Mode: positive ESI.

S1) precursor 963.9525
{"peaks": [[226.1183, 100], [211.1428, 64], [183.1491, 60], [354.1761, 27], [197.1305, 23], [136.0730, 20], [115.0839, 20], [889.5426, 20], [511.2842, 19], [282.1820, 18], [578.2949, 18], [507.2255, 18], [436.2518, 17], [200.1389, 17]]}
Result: Unknown. Observed at 307 s.

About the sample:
Sample origin: Homo sapiens
Instrument: maXis
Clinical group: healthy
Method: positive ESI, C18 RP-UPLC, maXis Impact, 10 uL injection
Extract: methanol-water (4:1)
Material: breast milk
